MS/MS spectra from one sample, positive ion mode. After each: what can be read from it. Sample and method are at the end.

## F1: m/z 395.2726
strong (>30%): 81.069 [C6H9+] 95.084 [C7H11+] 107.085 [C8H11+] 109.100 [C8H13+] 121.101 123.117 [C9H15+] 135.116 [C10H15+] 149.132 [C11H17+] 163.147 [C12H19+] 273.257 [C20H33+ (loss of C3H6O5)] 291.267 [C20H35O+ (loss of C3H4O4)]
medium (5-30%): 67.053 [C5H7+] 69.069 [C5H9+] 79.054 [C6H7+] 83.085 [C6H11+] 93.069 [C7H9+] 97.100 [C7H13+] 111.116 [C8H15+] 133.100 [C10H13+] 137.132 [C10H17+] 147.117 [C11H15+] 175.147 [C13H19+] 177.163 [C13H21+] 189.163 [C14H21+] 191.180 [C14H23+] 203.179 [C15H23+ (loss of C8H16O5)] 217.196 [C16H25+ (loss of C7H14O5)] 274.258
-> Best ion formula, uncertain: C23H39O5+. Elutes at 723 s.

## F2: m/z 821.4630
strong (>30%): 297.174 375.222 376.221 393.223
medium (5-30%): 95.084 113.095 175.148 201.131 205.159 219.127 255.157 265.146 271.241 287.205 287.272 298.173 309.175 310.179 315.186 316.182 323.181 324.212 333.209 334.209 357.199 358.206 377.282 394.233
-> Best ion formula, uncertain: C44H69O14+. Some main peaks are unassigned, so the spectrum may be mixed. Elutes at 797 s.

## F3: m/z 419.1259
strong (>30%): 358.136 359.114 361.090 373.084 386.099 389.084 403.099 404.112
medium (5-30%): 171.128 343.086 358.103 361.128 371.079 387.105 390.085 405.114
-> Likely iron adduct ion: FeC16H29NO8+. Elutes at 827 s.

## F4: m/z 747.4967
strong (>30%): 267.212 [C20H27+] 285.219 [C20H29O+] 287.231 675.461 676.457 693.470
medium (5-30%): 95.082 145.101 [C11H13+] 159.116 [C12H15+] 161.133 [C12H17+] 199.148 [C15H19+] 227.189 257.224 [C19H29+] 268.211 269.228 [C20H29+] 270.229 286.216 288.242 303.224 305.246 [C20H33O2+] 389.239 391.245 657.450 676.552 677.463 694.473 694.558 695.477
-> C43H72O8P+; most likely C43H73O9P as [M+H-H2O]+. No structure assigned. Elutes at 945 s.
Chance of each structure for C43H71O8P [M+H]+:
- CCC=CCC=CCC=CCC=CCC=CCCCC(=O)OC(COC(=O)CCCCCCCC=CCC=CCCCCCC)COP(=O)(O)OC: 10%
- none of these: 90%

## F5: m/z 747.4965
strong (>30%): 267.211 285.217 287.237 [C20H31O+] 305.241 675.457
medium (5-30%): 81.069 [C6H9+] 95.085 [C7H11+] 121.101 123.115 [C9H15+] 133.099 135.120 159.112 171.114 175.146 [C13H19+] 268.206 269.228 [C20H29+] 286.224 288.240 288.286 303.233 [C20H31O2+] 375.267 389.226 391.243 657.446 676.457 677.459 693.464 [C43H66O5P+ (loss of 3 H2O)] 694.464
-> Best ion formula, uncertain: C43H72O8P+. This scan alone may not settle the call. Elutes at 945 s.

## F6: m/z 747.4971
strong (>30%): 267.209 269.225 [C20H29+] 285.218 [C20H29O+] 287.236 [C20H31O+] 675.464 693.470
medium (5-30%): 109.103 [C8H13+] 133.098 135.117 [C10H15+] 173.126 189.159 215.175 268.208 270.229 286.219 288.235 288.292 303.232 [C20H31O2+] 304.239 305.243 306.253 389.250 391.240 657.442 676.457 676.504 677.468 694.479
-> C43H72O8P+; most likely C43H73O9P as [M+H-H2O]+. No structure assigned. Elutes at 946 s.
Chance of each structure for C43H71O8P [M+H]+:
- CCC=CCC=CCC=CCC=CCC=CCCCC(=O)OC(COC(=O)CCCCCCCC=CCC=CCCCCCC)COP(=O)(O)OC: 14%
- CCC=CCC=CCC=CCC=CCC=CCCCC(=O)OC(COC(=O)CCCCCCCC=CCC=CCCCCC)COP(=O)(O)OCC: 10%
- none of these: 76%

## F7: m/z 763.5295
strong (>30%): 269.224 [C20H29+] 287.240 [C20H31O+] 305.245 [C20H33O2+] 319.263 [C21H35O2+] 677.514 709.494 [C44H70O5P+ (loss of 3 H2O)]
medium (5-30%): 227.178 [C17H23+] 231.203 259.235 267.215 270.230 271.239 [C20H31+] 288.244 306.262 320.264 391.244 392.260 429.292 659.433 675.448 [C43H64O4P+ (loss of CH12O4)] 676.463 678.484 695.483 697.488 710.508 711.518 727.520 728.514
-> Best ion formula, uncertain: C44H76O8P+. Elutes at 1132 s.

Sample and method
Organism or sample type: Eremophila galeata
MS platform: micrOTOF-Q II
Sample: phylogenetic clade: h11; setting: eremean; material: leaf extract
Data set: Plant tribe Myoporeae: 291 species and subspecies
